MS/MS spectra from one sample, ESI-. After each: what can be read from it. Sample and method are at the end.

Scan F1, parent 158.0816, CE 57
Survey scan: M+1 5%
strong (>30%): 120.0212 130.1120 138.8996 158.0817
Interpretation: Ion formula probably C7H12NO3-. A better scan would help confirm this. Some main peaks are unassigned, so the spectrum may be mixed. It comes off at 217 s.

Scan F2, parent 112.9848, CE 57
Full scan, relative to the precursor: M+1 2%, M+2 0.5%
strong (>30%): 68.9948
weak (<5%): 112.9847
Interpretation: [M-H]- of C2HF3O2, probably Trifluoroacetic acid, O=C(O)C(F)(F)F. Class: Carboxylic acids and derivatives. A better scan would help confirm this. Estimated probability 0.77. It comes off at 217 s.
Ranked candidates for C2HF3O2 [M-H]-: Trifluoroacetic acid, O=C(O)C(F)(F)F, p=77%; other, p=23%
Fragment ions: 68.9948 CF3- loss of CO2; 112.9847 precursor

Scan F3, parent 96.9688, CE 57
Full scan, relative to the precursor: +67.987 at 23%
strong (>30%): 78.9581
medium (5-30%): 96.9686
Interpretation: Ion formula probably CH2ClO3-. A better scan would help confirm this. Estimated probability 0.79. It comes off at 217 s.
Fragment ions: 78.9581 CClO2- loss of H2O; 96.9686 precursor

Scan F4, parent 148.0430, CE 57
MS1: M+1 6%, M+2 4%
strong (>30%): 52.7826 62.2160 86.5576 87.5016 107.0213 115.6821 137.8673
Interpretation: Ion formula probably C5H8NO4-. What was isolated is the M+2 isotope of that ion. It comes off at 219 s.

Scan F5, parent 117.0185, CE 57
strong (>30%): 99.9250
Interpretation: Composition C4H5O4-; not identified further. The spectrum may be mixed. It comes off at 219 s.

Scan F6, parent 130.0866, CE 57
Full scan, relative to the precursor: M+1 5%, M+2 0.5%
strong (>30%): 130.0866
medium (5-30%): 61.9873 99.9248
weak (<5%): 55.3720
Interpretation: Ion formula probably C6H12NO2-. A better scan would help confirm this. It comes off at 219 s.

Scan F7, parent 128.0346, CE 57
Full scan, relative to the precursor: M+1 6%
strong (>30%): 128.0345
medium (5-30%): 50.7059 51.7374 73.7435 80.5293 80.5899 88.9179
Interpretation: Composition C5H6NO3-; not identified further. A better scan would help confirm this. It comes off at 219 s.

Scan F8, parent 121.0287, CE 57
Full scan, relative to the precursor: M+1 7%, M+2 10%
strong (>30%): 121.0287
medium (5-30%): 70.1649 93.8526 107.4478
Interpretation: Ion formula probably C7H5O2-. May be an in-source fragment. It comes off at 219 s.

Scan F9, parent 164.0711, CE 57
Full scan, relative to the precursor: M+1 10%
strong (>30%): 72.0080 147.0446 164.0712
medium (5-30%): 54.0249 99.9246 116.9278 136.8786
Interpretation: [M-H]- of C9H11NO2, probably Phenylalanine, NC(Cc1ccccc1)C(=O)O. Class: Carboxylic acids and derivatives. Estimated probability 0.75. It comes off at 219 s.
Ranked candidates for C9H11NO2 [M-H]-: Phenylalanine, NC(Cc1ccccc1)C(=O)O, p=75%; other, p=25%
Fragment ions: 72.0080 C2H2NO2- loss of C7H8; 147.0446 C9H7O2- loss of NH3; 164.0712 precursor

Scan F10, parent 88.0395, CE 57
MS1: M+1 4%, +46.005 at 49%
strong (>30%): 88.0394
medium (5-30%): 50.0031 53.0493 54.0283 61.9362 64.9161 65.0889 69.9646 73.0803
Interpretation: Ion formula probably C3H6NO2-. May be an in-source fragment. Some main peaks are unassigned, so the spectrum may be mixed. It comes off at 220 s.

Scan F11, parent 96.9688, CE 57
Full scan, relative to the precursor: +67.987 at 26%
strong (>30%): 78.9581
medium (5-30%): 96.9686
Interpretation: Ion formula probably CH2ClO3-. A better scan would help confirm this. Estimated probability 0.79. It comes off at 222 s.
Fragment ions: 78.9581 CClO2- loss of H2O; 96.9686 precursor

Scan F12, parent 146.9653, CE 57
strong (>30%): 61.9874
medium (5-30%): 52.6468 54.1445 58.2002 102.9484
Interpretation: Likely inorganic or metal-containing ion. A better scan would help confirm this. Estimated probability 0.76. It comes off at 222 s.

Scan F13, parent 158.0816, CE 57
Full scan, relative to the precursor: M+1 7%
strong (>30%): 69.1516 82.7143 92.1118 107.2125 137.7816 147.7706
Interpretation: Ion formula probably C7H12NO3-. A better scan would help confirm this. Some main peaks are unassigned, so the spectrum may be mixed. It comes off at 222 s.

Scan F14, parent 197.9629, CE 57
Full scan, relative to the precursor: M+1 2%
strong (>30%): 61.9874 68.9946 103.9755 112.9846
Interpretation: Likely salt cluster ion: C2NO5F3Na-. Estimated probability 0.97. It comes off at 223 s.

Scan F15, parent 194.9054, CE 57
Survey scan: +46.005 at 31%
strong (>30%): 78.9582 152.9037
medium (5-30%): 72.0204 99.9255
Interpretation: Likely inorganic or metal-containing ion. A better scan would help confirm this. Estimated probability 0.78. It comes off at 223 s.

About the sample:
Mass spectrometer: Thermo Q Exactive HF hybrid Orbitrap
Sample metadata: medium: Brain Heart Infusion; dose: 20 µM; treatment: vehicle (DMSO); run type: medium control; material: bacterial growth medium; sample source: bacterial growth media
Title: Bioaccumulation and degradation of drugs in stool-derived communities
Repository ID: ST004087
